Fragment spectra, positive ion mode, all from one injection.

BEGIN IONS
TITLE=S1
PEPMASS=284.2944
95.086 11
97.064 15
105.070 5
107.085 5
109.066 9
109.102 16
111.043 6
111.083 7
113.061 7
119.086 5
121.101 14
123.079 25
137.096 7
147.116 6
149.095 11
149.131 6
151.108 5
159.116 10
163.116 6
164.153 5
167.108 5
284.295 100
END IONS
Formula candidates: C18H38NO+ (score 0.71, explains 70%). The first would be C18H37NO as [M+H]+. Under C18H38NO+: peaks explained: 149.131 C11H17+, 121.101 C9H13+, 109.102 C8H13+, 107.085 C8H11+, 97.064 C6H9O+, 95.086 C7H11+. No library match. RT 536 s.

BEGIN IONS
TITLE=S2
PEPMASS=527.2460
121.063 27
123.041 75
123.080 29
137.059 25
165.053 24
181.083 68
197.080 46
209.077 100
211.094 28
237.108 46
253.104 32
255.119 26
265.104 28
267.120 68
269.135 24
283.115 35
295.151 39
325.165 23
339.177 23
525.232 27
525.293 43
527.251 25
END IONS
Formula candidates: C24H40NaO11+ (score 0.11, explains 95%). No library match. RT 573 s.

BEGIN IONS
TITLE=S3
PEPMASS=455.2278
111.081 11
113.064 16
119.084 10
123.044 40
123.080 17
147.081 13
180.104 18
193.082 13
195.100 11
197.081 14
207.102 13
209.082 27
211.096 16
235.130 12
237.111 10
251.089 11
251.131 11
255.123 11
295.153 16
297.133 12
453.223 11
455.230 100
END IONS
Tentative composition C21H36NaO9+. The call may need more than this one scan. Confidence 0.51. RT 322 s.
Assigned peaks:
  111.081: C7H11O+
  147.081: C10H11O+
  193.082: C9H14NaO3+
  207.102: C12H15O3+
  235.130: C12H20NaO3+
  251.089: C11H16NaO5+

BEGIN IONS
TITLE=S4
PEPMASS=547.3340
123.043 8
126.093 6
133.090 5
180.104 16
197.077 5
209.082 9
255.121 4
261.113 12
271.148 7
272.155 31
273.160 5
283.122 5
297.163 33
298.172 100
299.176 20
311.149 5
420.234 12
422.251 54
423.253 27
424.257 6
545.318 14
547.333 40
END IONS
Tentative composition C32H43N4O4+. This scan alone may not settle the call. Confidence 0.64. RT 294 s.
Assigned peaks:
  271.148: C21H19+
  311.149: C17H19N4O2+
  420.234: C30H30NO+
  422.251: C30H32NO+
  423.253: C27H35O4+
  547.333: C32H43N4O4+ (precursor)

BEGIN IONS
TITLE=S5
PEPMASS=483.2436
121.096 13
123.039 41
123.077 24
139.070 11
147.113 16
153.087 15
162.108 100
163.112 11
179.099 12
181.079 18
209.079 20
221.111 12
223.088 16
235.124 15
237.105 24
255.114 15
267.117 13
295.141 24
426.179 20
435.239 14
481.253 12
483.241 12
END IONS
Losses from the precursor: CH4S to 435.239. Small ions: 121.096 C4H13N2O2+. No formula scored well. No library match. RT 355 s.

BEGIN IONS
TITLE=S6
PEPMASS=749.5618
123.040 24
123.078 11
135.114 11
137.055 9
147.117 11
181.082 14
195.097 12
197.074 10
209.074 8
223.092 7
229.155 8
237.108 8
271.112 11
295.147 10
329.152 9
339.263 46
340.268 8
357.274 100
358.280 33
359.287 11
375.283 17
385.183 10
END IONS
Tentative composition C48H75O6+. The selected precursor is its M+2 isotope peak. RT 450 s.

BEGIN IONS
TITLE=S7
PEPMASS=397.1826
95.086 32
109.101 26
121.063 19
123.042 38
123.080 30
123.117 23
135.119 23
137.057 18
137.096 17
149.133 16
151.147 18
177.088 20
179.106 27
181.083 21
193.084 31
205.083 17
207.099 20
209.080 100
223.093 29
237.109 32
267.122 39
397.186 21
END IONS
Ion C18H30NaO8+, likely [M+Na]+ of C18H30O8; structure open. Confidence 0.84. RT 582 s.
Assigned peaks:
  95.086: C7H11+
  109.101: C8H13+
  121.063: C6H10NaO+
  123.117: C9H15+
  137.096: C9H13O+
  149.133: C11H17+
  177.088: C9H14NaO2+
  205.083: C10H14NaO3+
  207.099: C10H16NaO3+
  223.093: C10H16NaO4+
  397.186: C18H30NaO8+ (precursor)

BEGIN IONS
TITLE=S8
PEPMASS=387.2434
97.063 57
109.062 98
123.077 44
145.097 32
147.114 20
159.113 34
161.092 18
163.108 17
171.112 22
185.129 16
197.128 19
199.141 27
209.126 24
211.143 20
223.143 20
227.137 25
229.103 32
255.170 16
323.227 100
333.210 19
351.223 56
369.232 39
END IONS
Losses from the precursor: H2O to 369.232, 2 H2O to 351.223, 3 H2O to 333.210, CH2O2 + H2O to 323.227. Formula candidates: C18H35N4O3S+ (score 0.23, explains 96%). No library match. RT 348 s.

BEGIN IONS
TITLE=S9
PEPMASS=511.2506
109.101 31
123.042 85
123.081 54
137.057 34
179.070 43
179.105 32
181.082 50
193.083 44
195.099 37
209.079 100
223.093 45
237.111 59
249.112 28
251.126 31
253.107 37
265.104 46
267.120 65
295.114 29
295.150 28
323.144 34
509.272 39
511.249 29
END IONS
Formula candidates: C24H40NaO10+ (score 0.12, explains 95%). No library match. RT 613 s.

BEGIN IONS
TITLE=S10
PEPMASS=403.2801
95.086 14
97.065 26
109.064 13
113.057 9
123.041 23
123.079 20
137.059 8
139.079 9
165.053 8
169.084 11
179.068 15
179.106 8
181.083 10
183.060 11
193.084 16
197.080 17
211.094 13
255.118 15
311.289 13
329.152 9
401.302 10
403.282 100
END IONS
[M+Na]+ of C23H40O4; a weak lead is Persin, CCCCCC=CCC=CCCCCCCCC(=O)CC(O)COC(C)=O or something close to it. Confidence 0.59. RT 513 s.
Chance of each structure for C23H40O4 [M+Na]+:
  59% Persin, CCCCCC=CCC=CCCCCCCCC(=O)CC(O)COC(C)=O
  41% other
Assigned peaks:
  95.086: C7H11+
  97.065: C6H9O+
  113.057: C4H10NaO2+
  169.084: C7H14NaO3+
  179.068: C8H12NaO3+
  211.094: C9H16NaO4+
  403.282: C23H40NaO4+ (precursor)

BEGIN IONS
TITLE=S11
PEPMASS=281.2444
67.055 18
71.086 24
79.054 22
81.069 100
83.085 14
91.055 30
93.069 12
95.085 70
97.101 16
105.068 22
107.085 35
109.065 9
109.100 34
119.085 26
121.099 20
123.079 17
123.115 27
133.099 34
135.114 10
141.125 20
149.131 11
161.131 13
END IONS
A weak lead: FA 18:1;O, C18H34O3, [M+H-H2O]+. Confidence 0.57. RT 466 s.
Assigned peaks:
  67.055: C5H7+
  71.086: C5H11+
  79.054: C6H7+
  81.069: C6H9+
  83.085: C6H11+
  91.055: C7H7+
  93.069: C7H9+
  95.085: C7H11+
  97.101: C7H13+
  107.085: C8H11+
  109.065: C7H9O+
  109.100: C8H13+
  119.085: C9H11+

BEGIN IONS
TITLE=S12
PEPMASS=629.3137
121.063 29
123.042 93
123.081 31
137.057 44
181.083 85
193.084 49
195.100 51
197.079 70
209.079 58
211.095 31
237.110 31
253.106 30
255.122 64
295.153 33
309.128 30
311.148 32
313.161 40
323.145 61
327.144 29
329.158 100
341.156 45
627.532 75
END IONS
Formula candidates: C29H50NaO13+ (score 0.10, explains 94%). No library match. RT 621 s.

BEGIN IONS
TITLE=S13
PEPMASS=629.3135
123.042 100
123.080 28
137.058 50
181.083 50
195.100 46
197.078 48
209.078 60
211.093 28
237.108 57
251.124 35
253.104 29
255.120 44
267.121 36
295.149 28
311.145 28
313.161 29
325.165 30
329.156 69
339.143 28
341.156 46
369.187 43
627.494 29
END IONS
Formula candidates: C29H50NaO13+ (score 0.11, explains 96%). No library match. RT 576 s.

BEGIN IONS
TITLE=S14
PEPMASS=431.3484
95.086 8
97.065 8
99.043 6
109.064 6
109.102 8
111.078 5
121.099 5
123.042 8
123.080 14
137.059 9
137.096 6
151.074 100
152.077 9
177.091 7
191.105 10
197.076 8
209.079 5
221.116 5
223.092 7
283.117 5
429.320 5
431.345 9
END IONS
Ion formula C28H47O3+; adduct and structure open. This scan alone may not settle the call. Some main peaks are unassigned, so the spectrum may be mixed. RT 476 s.

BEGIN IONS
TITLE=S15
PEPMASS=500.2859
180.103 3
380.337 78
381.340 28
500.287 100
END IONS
Tentative composition C27H43NNaO4S+. Some main peaks are unassigned, so the spectrum may be mixed. RT 296 s.

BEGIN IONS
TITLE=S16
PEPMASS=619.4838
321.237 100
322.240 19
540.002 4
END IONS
Tentative composition C36H68NaO6+. This scan alone may not settle the call. Some main peaks are unassigned, so the spectrum may be mixed. RT 466 s.

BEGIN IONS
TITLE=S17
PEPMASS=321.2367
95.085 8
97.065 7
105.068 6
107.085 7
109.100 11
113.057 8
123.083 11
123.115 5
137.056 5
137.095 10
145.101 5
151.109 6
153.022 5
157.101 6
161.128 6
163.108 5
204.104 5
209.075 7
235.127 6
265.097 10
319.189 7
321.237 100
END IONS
Ion formula C18H34NaO3+; adduct and structure open. Another ion of the same compound would help confirm this. RT 464 s.

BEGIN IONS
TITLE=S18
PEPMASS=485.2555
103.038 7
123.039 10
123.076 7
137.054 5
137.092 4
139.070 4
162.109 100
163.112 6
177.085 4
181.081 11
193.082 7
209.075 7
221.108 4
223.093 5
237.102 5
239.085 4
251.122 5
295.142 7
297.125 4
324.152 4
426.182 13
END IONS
Losses from the precursor: C3H9N to 426.182. Small ions: 103.038 C4H7O3+. No formula scored well. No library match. RT 358 s.

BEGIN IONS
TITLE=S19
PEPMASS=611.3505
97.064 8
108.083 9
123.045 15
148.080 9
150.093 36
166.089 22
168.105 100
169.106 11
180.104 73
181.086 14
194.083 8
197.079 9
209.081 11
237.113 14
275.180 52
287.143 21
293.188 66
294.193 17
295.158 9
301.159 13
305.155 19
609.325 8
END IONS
Tentative composition C33H47N4O7+. This scan alone may not settle the call. Confidence 0.69. RT 317 s.
Assigned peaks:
  97.064: C6H9O+
  150.093: C9H12NO+
  180.104: C10H14NO2+
  275.180: C21H23+
  287.143: C21H19O+
  295.158: C17H19N4O+
  301.159: C22H21O+
  305.155: C21H21O2+

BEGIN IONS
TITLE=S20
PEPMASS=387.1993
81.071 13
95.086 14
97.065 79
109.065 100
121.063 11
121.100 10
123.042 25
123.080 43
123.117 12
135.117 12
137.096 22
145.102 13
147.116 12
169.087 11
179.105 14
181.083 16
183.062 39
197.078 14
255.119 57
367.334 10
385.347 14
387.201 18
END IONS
Small ions: 145.102 C11H13+, 81.071 C6H9+. No formula scored well. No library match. RT 640 s.

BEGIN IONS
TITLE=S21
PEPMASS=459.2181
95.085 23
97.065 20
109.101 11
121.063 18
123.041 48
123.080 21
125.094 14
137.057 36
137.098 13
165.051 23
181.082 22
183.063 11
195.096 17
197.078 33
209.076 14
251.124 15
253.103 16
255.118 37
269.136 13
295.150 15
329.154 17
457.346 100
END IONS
Reads as magnesium adduct ion (MgC16H38N3O8Cl+). Confidence 0.85. RT 510 s.

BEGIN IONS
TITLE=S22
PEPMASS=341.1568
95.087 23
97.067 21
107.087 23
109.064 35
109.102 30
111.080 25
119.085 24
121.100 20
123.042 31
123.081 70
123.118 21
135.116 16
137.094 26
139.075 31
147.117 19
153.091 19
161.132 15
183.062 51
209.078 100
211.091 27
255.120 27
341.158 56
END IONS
Tentative composition C15H26NaO7+. The call may need more than this one scan. Confidence 0.67. RT 633 s.
Assigned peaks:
  95.087: C7H11+
  97.067: C6H9O+
  107.087: C8H11+
  109.064: C7H9O+
  109.102: C8H13+
  111.080: C7H11O+
  123.118: C9H15+
  137.094: C7H14NaO+
  147.117: C11H15+
  153.091: C9H13O2+
  183.062: C7H12NaO4+
  341.158: C15H26NaO7+ (precursor)

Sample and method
Source: Homo sapiens
Instrument: maXis
Study design: Untargeted LC-MS/MS of human fecal swab extracts to test swab collection and wash extraction for a feeding study. Samples are fecal swabs, run with extraction blanks and standard mixes.
Material: feces (swab extract)
Extract: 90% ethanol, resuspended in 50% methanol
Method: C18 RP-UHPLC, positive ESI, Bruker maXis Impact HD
Title: feeding study
Tags: human, fecal, swab wash test
